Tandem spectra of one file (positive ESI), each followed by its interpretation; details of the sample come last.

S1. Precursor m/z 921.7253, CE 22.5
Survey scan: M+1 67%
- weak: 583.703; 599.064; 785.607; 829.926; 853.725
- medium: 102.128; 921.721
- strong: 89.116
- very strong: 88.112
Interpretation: Low-mass fragments fit 102.128 C6H16N+, 88.112 C5H14N+. No formula scored well. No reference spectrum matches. Elutes at 14.3 min.

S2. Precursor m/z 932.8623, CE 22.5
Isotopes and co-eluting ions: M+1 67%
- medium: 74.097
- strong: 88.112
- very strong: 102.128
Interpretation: Tentative composition C59H114NO6+. Confidence 0.80. Elutes at 14.3 min.

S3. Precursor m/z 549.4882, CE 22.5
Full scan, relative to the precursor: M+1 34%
- weak: 61.054
- medium: 71.086 [C5H11+]; 81.070 [C6H9+]; 95.086 [C7H11+]; 97.102 [C7H13+]; 109.101 [C8H13+]; 369.247
- very strong: 549.488 [precursor]
Interpretation: Tentative composition C35H65O4+. Confidence 0.53. Elutes at 14.3 min.

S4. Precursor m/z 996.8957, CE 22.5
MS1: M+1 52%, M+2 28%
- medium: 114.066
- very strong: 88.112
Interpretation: Tentative composition C64H118NO6+. A better scan would help confirm this. Confidence 0.70. Elutes at 14.3 min.

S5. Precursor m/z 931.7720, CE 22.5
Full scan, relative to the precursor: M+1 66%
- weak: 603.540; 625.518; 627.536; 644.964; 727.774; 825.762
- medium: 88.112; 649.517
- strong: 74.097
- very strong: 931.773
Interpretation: Ion formula C59H104NaO6+; adduct and structure open. This ion alone may not settle the call. Elutes at 14.4 min.

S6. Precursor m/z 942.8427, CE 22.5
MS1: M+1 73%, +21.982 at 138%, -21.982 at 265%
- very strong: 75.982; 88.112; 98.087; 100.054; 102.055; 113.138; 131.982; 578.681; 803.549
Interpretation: Tentative composition C60H112NO6+. A better scan would help confirm this. Much of the strong signal is not assigned to this ion. Elutes at 14.4 min.

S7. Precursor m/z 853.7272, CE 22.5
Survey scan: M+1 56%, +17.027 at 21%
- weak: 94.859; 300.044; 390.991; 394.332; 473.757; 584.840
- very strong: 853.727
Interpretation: Ion formula C53H98NaO6+; adduct and structure open. A better scan would help confirm this. Elutes at 14.4 min.

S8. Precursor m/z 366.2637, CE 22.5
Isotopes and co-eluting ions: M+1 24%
- very strong: 88.112 [C5H14N+]
Interpretation: Tentative composition C21H36NO4+. Confidence 0.69. Elutes at 14.4 min.

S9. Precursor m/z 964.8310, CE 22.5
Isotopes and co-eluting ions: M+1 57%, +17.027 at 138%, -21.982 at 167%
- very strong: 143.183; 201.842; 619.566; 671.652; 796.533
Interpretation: Tentative composition C62H110NO6+. Elutes at 14.5 min.

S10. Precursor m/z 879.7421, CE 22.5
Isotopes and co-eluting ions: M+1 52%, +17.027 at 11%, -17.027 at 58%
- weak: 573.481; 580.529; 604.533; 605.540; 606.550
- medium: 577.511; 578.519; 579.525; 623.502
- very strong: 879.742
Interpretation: Tentative composition C57H99O6+. A better scan would help confirm this. Elutes at 14.5 min.

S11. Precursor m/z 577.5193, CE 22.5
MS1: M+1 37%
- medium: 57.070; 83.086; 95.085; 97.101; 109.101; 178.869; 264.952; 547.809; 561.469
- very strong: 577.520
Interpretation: Tentative composition C37H69O4+. Elutes at 14.5 min.

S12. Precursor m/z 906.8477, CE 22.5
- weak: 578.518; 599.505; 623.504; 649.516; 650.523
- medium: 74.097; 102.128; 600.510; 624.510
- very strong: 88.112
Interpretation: Tentative composition C57H112NO6+. A better scan would help confirm this. Confidence 0.82. The spectrum may be mixed. Elutes at 14.5 min.

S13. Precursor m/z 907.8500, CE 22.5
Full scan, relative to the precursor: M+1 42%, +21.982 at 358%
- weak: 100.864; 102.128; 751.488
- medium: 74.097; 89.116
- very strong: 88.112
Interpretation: Tentative composition C57H112NO6+. The selected precursor is its M+1 isotope peak. Confidence 0.82. Elutes at 14.5 min.

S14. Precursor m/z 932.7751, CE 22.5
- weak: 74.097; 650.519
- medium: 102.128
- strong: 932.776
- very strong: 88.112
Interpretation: Ion formula C59H104NaO6+; adduct and structure open. The selected precursor is its M+1 isotope peak. The spectrum may be mixed. Elutes at 14.5 min.

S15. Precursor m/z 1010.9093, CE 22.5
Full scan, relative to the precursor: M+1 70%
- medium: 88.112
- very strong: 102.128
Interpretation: Tentative composition C65H120NO6+. A better scan would help confirm this. Confidence 0.70. Elutes at 14.5 min.

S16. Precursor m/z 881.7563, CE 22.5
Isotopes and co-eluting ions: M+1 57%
- weak: 97.974; 112.856; 131.851; 237.260; 533.350; 577.521 [C37H69O4+]; 625.519 [C39H70NaO4+]; 819.256
- medium: 599.504
- very strong: 881.756 [precursor]
Interpretation: Ion C55H102NaO6+, likely [M+Na]+ of C55H102O6; structure open. Class: Glycerolipids. A better scan would help confirm this. Confidence 0.74. Elutes at 14.5 min.

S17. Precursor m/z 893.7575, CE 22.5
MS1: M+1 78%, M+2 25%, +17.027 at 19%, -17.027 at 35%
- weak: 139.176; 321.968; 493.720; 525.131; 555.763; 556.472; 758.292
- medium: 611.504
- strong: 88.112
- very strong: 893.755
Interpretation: Tentative composition C56H102NaO6+. A better scan would help confirm this. Elutes at 14.5 min.

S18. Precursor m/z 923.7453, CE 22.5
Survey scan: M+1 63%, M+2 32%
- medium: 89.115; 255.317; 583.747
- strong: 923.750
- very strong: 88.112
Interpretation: Ion formula C57H104KO6+; adduct and structure open. This ion alone may not settle the call. Much of the strong signal is not assigned to this ion. Elutes at 14.5 min.

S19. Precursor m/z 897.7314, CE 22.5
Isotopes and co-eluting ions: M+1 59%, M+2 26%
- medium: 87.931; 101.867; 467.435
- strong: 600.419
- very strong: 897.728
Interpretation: Ion formula C55H102KO6+; adduct and structure open. This ion alone may not settle the call. Elutes at 14.5 min.

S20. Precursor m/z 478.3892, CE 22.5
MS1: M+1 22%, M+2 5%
- very strong: 88.112 [C5H14N+]
Interpretation: Tentative composition C29H52NO4+. Class: Steroids and steroid derivatives. Confidence 0.72. Elutes at 14.5 min.

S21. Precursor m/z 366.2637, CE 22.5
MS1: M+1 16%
- weak: 299.772
- very strong: 88.112 [C5H14N+]
Interpretation: Tentative composition C21H36NO4+. Confidence 0.55. Elutes at 14.5 min.
Structure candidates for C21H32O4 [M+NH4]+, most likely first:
CC(=O)C1(O)CCC2C3CCC4CC(O)CCC4(C)C3C(=O)CC21C (0.11)
not listed (0.89)

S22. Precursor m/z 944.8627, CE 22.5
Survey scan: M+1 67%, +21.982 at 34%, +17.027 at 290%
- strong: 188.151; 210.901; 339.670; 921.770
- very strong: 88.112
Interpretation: Tentative composition C60H114NO6+. Confidence 0.69. Elutes at 14.6 min.

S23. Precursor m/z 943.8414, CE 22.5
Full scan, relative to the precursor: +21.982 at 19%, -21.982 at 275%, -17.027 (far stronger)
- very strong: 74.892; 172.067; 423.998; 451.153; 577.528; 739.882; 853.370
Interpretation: Ion formula C59H111N2O6+; adduct and structure open. This ion alone may not settle the call. Much of the strong signal is not assigned to this ion. Elutes at 14.6 min.

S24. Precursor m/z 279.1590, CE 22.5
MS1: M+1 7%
- weak: 57.070; 205.086
- very strong: 149.023 [C8H5O3+]
Interpretation: Ion C16H23O4+, likely [M+H]+ of C16H22O4; structure open. Class: Benzene and substituted derivatives. Confidence 0.77. Elutes at 14.6 min.
Structure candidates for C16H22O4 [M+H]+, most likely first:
Dibutyl phthalate, CCCCOC(=O)c1ccccc1C(=O)OCCCC (0.44)
Diisobutyl phthalate, CC(C)COC(=O)c1ccccc1C(=O)OCC(C)C (0.09)
Butyl isobutyl phthalate, CCCCOC(=O)c1ccccc1C(=O)OCC(C)C (0.05)
Octyl hydrogen phthalate, CCCCCCCCOC(=O)c1ccccc1C(=O)O (0.05)
not listed (0.37)

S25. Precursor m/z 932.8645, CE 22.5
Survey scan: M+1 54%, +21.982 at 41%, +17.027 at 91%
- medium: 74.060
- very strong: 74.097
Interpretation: Tentative composition C59H114NO6+. A better scan would help confirm this. Confidence 0.81. Elutes at 14.6 min.

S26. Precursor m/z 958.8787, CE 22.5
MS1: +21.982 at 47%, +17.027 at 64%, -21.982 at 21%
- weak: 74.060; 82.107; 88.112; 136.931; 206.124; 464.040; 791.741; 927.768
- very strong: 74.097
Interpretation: Tentative composition C61H116NO6+. Confidence 0.60. Elutes at 14.6 min.

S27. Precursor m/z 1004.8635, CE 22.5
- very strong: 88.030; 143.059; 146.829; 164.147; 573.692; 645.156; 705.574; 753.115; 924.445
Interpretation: Tentative composition C65H114NO6+. Much of the strong signal is not assigned to this ion. Elutes at 14.6 min.

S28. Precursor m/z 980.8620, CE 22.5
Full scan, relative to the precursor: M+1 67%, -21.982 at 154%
- medium: 95.086 [C7H11+]; 122.081; 126.094; 318.723; 331.669; 408.317; 461.998
- very strong: 603.535 [C39H71O4+]; 681.579 [C45H77O4+]
Interpretation: Ion C63H114NO6+, likely [M+NH4]+ of C63H110O6; structure open. Class: Glycerolipids. Confidence 0.81. Elutes at 14.7 min.

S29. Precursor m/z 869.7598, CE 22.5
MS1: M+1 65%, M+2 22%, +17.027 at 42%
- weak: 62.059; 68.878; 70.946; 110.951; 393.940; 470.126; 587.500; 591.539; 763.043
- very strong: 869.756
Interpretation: Ion formula C54H102NaO6+; adduct and structure open. This ion alone may not settle the call. Elutes at 14.7 min.

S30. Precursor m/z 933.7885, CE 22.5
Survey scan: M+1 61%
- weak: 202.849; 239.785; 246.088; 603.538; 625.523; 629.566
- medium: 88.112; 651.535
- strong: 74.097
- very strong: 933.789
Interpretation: Ion formula C59H106NaO6+; adduct and structure open. A better scan would help confirm this. Elutes at 14.7 min.

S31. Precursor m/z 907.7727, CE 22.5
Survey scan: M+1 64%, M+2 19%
- weak: 100.858; 599.502; 603.539; 605.548; 606.547; 651.534 [C41H72NaO4+]
- medium: 74.097; 100.865; 625.518
- very strong: 907.773 [precursor]
Interpretation: Tentative composition C57H104NaO6+. Elutes at 14.7 min.

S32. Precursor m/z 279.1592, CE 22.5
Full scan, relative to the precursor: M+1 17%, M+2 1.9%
- weak: 57.070; 205.086
- very strong: 149.023 [C8H5O3+]
Interpretation: Ion C16H23O4+, likely [M+H]+ of C16H22O4; structure open. Class: Benzene and substituted derivatives. Confidence 0.72. Elutes at 14.7 min.
Structure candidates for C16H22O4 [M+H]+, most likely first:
Dibutyl phthalate, CCCCOC(=O)c1ccccc1C(=O)OCCCC (0.44)
Diisobutyl phthalate, CC(C)COC(=O)c1ccccc1C(=O)OCC(C)C (0.08)
Butyl isobutyl phthalate, CCCCOC(=O)c1ccccc1C(=O)OCC(C)C (0.07)
Octyl hydrogen phthalate, CCCCCCCCOC(=O)c1ccccc1C(=O)O (0.06)
not listed (0.35)

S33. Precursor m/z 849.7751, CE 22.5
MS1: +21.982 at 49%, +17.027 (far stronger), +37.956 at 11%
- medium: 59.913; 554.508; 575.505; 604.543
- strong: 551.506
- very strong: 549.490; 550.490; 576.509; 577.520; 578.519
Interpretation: Tentative composition C53H102NO6+. Elutes at 14.8 min.

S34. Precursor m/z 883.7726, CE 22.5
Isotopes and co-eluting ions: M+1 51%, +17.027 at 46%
- weak: 185.053; 499.851; 579.531; 599.505 [C37H68NaO4+]
- very strong: 883.771 [precursor]
Interpretation: Tentative composition C55H104NaO6+. Class: Glycerolipids. A better scan would help confirm this. Confidence 0.73. Elutes at 14.8 min.

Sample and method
Source: Homo sapiens
Instrument: Thermo Q Exactive Orbitrap
Treatment: untreated control
Time: 24 h
Strain: HepG2
Material: HepG2 cells
Method: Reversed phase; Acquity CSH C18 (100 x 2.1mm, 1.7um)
Sample: variable: Control
Project: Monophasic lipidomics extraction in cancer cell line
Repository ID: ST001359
